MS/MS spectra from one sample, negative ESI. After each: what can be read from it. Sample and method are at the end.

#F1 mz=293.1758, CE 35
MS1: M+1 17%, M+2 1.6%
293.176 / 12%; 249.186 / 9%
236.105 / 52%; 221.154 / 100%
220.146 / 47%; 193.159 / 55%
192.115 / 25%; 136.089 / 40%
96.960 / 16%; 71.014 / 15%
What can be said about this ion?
[M-H]- of C17H26O4; probably CC(C)(C)C1=CC(O)(CCC(=O)O)C=C(C(C)(C)C)C1=O or a near isomer. Likely class: Prenol lipids. (p = 0.83). Observed at 35 s.
Peak assignments: 293.176: C17H25O4- (precursor); 249.186: C16H25O2- loss of CO2; 236.105: C13H16O4-•; 221.154: C14H21O2- loss of C3H4O2; 220.146: C14H20O2-•; 193.159: C13H21O-; 192.115: C12H16O2-•; 136.089: C9H12O-•; 71.014: C3H3O2-
Ranked candidates for C17H26O4 [M-H]-: CC(C)(C)C1=CC(O)(CCC(=O)O)C=C(C(C)(C)C)C1=O, p=0.45; other, p=0.55

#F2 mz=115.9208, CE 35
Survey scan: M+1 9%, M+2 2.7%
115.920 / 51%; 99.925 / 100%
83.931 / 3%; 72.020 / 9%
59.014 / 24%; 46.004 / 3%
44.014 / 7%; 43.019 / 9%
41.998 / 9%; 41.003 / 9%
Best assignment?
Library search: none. No confident formula. Observed at 85 s.

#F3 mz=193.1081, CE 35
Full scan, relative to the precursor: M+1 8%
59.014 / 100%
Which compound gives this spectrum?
C8H17O5-; most likely C8H18O5 as [M-H]-. No structure assigned. (p = 0.84). Observed at 107 s.
Peak assignments: 59.014: C2H3O2-

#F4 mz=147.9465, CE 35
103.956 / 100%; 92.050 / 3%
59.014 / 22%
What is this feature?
Reads as inorganic or metal-containing ion. (p = 0.80). Observed at 225 s.

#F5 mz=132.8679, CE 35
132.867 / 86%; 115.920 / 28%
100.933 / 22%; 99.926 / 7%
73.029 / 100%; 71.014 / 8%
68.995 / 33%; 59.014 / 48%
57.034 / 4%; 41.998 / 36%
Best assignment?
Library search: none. No confident formula. Observed at 236 s.

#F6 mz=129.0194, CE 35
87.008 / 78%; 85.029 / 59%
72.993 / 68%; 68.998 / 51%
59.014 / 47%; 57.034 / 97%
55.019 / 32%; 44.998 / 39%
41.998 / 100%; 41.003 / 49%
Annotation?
The ion is C5H5O4-. (p = 1.00) The spectrum may be mixed. Observed at 399 s.
Peak assignments: 87.008: C3H3O3- loss of C2H2O; 85.029: C4H5O2- loss of CO2; 72.993: C2HO3- loss of C3H4O; 68.998: C3HO2- loss of C2H4O2; 59.014: C2H3O2- loss of C3H2O2; 57.034: C3H5O- loss of C2O3; 55.019: C3H3O- loss of C2H2O3; 44.998: CHO2- loss of C4H4O2; 41.003: C2HO- loss of C3H4O3

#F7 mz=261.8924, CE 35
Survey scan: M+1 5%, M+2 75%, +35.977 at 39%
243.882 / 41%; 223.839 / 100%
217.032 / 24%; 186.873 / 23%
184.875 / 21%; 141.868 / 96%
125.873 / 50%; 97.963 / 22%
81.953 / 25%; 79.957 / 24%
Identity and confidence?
Reads as inorganic or metal-containing ion. (p = 0.65). Observed at 547 s.

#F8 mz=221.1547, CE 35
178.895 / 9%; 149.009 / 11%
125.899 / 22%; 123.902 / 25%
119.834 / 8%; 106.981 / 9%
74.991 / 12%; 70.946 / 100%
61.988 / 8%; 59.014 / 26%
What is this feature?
Tentative composition C14H21O2-. This spectrum alone may not be enough to confirm it. Much of the strong signal is not assigned to this ion. The spectrum may be mixed. Observed at 551 s.

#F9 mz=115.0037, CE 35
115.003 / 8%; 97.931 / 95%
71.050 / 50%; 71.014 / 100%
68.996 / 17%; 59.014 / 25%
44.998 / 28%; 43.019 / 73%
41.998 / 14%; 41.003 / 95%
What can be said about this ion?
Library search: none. No confident formula. Neutral losses: CO2 to 71.014, C2H2O3 to 41.003. By mass alone: 71.014 C3H3O2-, 59.014 C2H3O2-, 43.019 C2H3O-, 41.003 C2HO-. The spectrum may be mixed. Observed at 587 s.

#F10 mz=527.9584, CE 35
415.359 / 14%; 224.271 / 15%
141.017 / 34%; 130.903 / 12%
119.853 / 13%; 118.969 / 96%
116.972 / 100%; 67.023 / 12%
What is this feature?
Reads as inorganic or metal-containing ion. (p = 0.65). Observed at 630 s.

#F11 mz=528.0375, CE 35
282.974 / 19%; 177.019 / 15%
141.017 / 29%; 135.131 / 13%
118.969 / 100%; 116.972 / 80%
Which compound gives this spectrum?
Reads as inorganic or metal-containing ion. (p = 0.65). Observed at 631 s.

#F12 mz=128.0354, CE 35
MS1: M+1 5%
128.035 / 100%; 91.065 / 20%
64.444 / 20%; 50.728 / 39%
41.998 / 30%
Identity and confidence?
The ion is C5H6NO3-. A better scan would help confirm this. Observed at 747 s.

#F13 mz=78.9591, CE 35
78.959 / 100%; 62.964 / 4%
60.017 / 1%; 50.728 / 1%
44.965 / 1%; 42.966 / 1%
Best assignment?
Reads as inorganic or metal-containing ion. (p = 0.65). Observed at 797 s.

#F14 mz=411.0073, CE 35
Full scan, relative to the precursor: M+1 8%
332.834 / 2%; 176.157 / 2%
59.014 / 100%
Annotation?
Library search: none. Tentative formulas, best first: C14H11N4O7S2- (49% of fragment height). By mass alone: 59.014 C2H3O2-. Observed at 917 s.

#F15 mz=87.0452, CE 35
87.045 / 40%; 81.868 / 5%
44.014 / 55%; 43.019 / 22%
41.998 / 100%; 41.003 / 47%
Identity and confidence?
Tentative composition C4H7O2-. This spectrum alone may not be enough to confirm it. Much of the strong signal is not assigned to this ion. The spectrum may be mixed. Observed at 917 s.

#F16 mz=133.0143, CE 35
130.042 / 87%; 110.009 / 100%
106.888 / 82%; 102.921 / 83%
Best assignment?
The ion is C4H5O5-. Much of the strong signal is not assigned to this ion. Observed at 937 s.

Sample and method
Organism: Homo sapiens
Instrument: Thermo Orbitrap Fusion Lumos Tribrid
Preparation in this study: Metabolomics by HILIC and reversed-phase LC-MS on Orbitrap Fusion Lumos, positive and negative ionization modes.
Run details: treatment: rapamycin (mTOR inhibitor); method: HILIC negative mode; health: leukemia, short-term responder to CD19 CAR T therapy; material: CAR-T cells
Project: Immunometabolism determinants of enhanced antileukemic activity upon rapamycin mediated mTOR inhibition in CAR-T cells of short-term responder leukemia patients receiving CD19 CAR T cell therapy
